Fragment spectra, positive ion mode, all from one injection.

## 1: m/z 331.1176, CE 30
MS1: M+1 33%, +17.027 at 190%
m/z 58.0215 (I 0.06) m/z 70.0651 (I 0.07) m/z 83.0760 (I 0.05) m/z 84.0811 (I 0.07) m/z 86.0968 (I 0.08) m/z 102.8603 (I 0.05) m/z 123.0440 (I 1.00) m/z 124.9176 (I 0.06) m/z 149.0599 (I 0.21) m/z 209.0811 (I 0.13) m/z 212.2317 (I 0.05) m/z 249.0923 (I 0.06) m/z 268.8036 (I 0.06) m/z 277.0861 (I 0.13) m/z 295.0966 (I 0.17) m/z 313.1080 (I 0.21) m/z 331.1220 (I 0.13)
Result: [M+H]+ of C18H18O6; a weak lead is 3,4-bis[(3,4-dihydroxyphenyl)methyl]oxolan-2-one, O=C1OCC(Cc2ccc(O)c(O)c2)C1Cc1ccc(O)c(O)c1 or something close to it. RT 10.1 min.
Candidates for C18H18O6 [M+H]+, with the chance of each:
- 0.38 3,4-bis[(3,4-dihydroxyphenyl)methyl]oxolan-2-one, O=C1OCC(Cc2ccc(O)c(O)c2)C1Cc1ccc(O)c(O)c1
- 0.07 4,4-bis[(3,4-dihydroxyphenyl)methyl]oxolan-2-one, O=C1CC(Cc2ccc(O)c(O)c2)(Cc2ccc(O)c(O)c2)CO1
- 0.55 none of these
Fragment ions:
- m/z 123.0440 C7H7O2+
- m/z 149.0599 C9H9O2+ (loss of C9H10O4)
- m/z 209.0811 C11H13O4+ (loss of C7H6O2)
- m/z 277.0861 C18H13O3+ (loss of 3 H2O)
- m/z 295.0966 C18H15O4+ (loss of 2 H2O)
- m/z 313.1080 C18H17O5+ (loss of H2O)

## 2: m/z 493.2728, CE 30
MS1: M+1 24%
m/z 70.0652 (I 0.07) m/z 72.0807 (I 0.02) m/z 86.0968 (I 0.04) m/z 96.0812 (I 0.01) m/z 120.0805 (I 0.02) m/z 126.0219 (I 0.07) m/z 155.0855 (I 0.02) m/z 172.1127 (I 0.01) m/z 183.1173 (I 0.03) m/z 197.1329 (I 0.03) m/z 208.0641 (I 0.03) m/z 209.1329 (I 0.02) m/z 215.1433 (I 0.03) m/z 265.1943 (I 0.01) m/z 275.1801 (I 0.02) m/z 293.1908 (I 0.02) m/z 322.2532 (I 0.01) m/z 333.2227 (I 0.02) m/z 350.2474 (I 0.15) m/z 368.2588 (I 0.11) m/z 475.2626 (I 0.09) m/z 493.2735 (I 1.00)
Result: Losses from the precursor: H2O to 475.2626. Candidate ion formulas, none certain: C26H41N2O5S+ (score 0.90, explains 96%). If C26H41N2O5S+: fragments: 475.2626 C26H39N2O4S+, 368.2588 C24H34NO2+, 350.2474 C24H32NO+, 333.2227 C24H29O+, 322.2532 C23H32N+, 293.1908 C21H25O+, 265.1943 C12H29N2O2S+, 215.1433 C15H19O+, 208.0641 C7H14NO4S+, 197.1329 C15H17+, 183.1173 C14H15+, 172.1127 C12H14N+, 155.0855 C12H11+, 126.0219 C2H8NO3S+, 120.0805 C8H10N+, 96.0812 C6H10N+, 86.0968 C5H12N+, 72.0807 C4H10N+, 70.0652 C4H8N+. RT 10.1 min.

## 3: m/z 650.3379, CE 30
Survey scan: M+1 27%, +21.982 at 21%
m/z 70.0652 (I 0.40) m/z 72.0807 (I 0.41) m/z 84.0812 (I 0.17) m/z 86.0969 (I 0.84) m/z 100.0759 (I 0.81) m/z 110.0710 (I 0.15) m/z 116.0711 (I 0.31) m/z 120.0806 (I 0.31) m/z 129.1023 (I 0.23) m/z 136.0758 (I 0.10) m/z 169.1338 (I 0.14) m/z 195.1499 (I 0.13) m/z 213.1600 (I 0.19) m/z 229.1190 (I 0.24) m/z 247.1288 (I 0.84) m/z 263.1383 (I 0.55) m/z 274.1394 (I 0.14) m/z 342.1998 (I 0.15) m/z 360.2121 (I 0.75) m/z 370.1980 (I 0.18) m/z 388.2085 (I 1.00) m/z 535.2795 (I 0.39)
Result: Ion C31H48N5O10+, likely [M+H]+ of C31H47N5O10; structure open. RT 10.1 min.
Fragment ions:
- m/z 70.0652 C4H8N+
- m/z 72.0807 C4H10N+
- m/z 84.0812 C5H10N+
- m/z 86.0969 C5H12N+
- m/z 100.0759 C5H10NO+
- m/z 110.0710 C5H8N3+
- m/z 116.0711 C5H10NO2+
- m/z 120.0806 C8H10N+
- m/z 129.1023 C6H13N2O+
- m/z 136.0758 C8H10NO+
- m/z 169.1338 C9H17N2O+
- m/z 195.1499 C11H19N2O+
- m/z 213.1600 C11H21N2O2+
- m/z 229.1190 C10H17N2O4+
- m/z 247.1288 C10H19N2O5+
- m/z 274.1394 C11H20N3O5+
- m/z 360.2121 C16H30N3O6+
- m/z 370.1980 C17H28N3O6+
- m/z 388.2085 C17H30N3O7+

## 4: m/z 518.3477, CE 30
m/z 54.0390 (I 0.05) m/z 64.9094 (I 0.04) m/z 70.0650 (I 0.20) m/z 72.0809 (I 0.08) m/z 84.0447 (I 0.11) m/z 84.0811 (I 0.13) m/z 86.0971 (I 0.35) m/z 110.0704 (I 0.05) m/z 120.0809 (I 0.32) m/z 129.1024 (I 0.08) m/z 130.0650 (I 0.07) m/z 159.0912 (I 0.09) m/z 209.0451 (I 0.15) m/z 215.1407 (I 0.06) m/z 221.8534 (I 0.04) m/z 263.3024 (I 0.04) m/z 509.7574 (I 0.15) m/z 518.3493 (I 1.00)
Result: Fragments with one fitting formula: 130.0650 C9H8N+, 129.1024 C6H13N2O+, 120.0809 C8H10N+, 84.0811 C5H10N+, 84.0447 C4H6NO+, 72.0809 C4H10N+, 70.0650 C4H8N+. The spectrum may be mixed. RT 10.1 min.

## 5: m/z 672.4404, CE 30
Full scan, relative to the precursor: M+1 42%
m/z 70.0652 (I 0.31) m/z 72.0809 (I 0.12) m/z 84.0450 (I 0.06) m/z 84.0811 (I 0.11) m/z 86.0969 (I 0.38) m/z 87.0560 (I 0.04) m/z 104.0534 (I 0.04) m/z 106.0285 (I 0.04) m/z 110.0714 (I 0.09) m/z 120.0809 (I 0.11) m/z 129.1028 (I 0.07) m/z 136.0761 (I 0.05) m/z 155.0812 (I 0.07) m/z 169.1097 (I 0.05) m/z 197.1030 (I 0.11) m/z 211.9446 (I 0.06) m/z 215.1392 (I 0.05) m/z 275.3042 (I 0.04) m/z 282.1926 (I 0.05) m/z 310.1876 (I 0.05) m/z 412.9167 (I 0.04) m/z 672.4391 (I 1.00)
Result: Ion C30H58N9O8+, likely [M+H]+ of C30H57N9O8; structure open. This scan alone may not settle the call. RT 10.1 min.
Fragment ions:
- m/z 70.0652 C4H8N+
- m/z 72.0809 C4H10N+
- m/z 84.0450 C4H6NO+
- m/z 84.0811 C5H10N+
- m/z 86.0969 C5H12N+
- m/z 87.0560 C3H7N2O+
- m/z 106.0285 C6H4NO+
- m/z 110.0714 C5H8N3+
- m/z 120.0809 C8H10N+
- m/z 129.1028 C6H13N2O+
- m/z 136.0761 C8H10NO+
- m/z 155.0812 C7H11N2O2+
- m/z 215.1392 C10H19N2O3+
- m/z 282.1926 C13H24N5O2+
- m/z 310.1876 C14H24N5O3+
- m/z 672.4391 C30H58N9O8+ precursor

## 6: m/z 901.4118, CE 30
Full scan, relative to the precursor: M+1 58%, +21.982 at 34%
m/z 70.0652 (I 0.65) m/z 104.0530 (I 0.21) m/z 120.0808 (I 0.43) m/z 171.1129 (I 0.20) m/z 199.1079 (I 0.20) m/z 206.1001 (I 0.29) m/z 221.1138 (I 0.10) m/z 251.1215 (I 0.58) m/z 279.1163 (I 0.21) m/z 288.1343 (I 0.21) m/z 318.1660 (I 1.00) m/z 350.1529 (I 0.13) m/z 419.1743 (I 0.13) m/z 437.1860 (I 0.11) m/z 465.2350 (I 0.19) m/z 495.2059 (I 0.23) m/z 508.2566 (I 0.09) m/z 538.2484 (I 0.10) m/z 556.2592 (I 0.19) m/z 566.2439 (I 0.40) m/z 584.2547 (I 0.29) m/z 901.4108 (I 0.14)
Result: Tentative composition C42H61N8O12S+. RT 10.1 min.
Candidates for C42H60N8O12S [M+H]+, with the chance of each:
- 0.12 CSCCC(N)C(=O)NC(Cc1ccccc1)C(=O)NC(C)C(=O)NC(CO)C(=O)NC(Cc1ccccc1)C(=O)N1CCCC1C(=O)NC(C(=O)NC(C(=O)O)C(C)O)C(C)O (in silico)
- 0.88 none of these
Fragment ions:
- m/z 70.0652 C4H8N+
- m/z 104.0530 C4H10NS+
- m/z 120.0808 C8H10N+
- m/z 171.1129 C8H15N2O2+
- m/z 318.1660 C13H24N3O6+
- m/z 901.4108 C42H61N8O12S+ precursor

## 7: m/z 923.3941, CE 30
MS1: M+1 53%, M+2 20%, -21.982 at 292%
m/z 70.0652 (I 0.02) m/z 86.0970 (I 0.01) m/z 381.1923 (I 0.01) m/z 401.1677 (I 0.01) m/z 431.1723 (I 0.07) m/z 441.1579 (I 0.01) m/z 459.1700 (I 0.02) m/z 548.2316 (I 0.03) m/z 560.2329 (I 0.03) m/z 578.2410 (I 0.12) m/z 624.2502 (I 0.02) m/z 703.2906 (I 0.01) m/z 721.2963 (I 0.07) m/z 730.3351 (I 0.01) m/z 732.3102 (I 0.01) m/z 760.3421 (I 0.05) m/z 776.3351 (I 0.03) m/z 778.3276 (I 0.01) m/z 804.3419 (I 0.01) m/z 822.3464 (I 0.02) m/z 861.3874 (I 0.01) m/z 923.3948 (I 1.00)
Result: Fragments with one fitting formula: 86.0970 C5H12N+, 70.0652 C4H8N+. RT 10.1 min.

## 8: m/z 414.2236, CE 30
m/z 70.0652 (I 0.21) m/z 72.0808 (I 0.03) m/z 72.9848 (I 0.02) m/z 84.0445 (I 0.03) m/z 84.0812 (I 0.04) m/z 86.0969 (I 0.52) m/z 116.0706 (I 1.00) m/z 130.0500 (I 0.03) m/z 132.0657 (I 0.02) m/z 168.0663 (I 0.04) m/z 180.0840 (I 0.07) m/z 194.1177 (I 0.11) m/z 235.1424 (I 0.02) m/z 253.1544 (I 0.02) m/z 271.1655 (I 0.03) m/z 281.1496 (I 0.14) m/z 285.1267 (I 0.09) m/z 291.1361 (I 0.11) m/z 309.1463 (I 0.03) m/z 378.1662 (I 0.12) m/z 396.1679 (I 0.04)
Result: Fragments with one fitting formula: 116.0706 C5H10NO2+, 86.0969 C5H12N+, 70.0652 C4H8N+. Candidate ion formulas, none certain: C19H32N3O7+ (score 0.50, explains 70%). The spectrum may be mixed. RT 10.1 min.

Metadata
Instrument: Thermo Q Exactive Orbitrap
Study design: Mouse intestinal contents were profiled by untargeted metabolomics to see how enterotoxigenic Bacteroides fragilis and its toxin BFT change the gut metabolome.
Run type: pooled QC
Run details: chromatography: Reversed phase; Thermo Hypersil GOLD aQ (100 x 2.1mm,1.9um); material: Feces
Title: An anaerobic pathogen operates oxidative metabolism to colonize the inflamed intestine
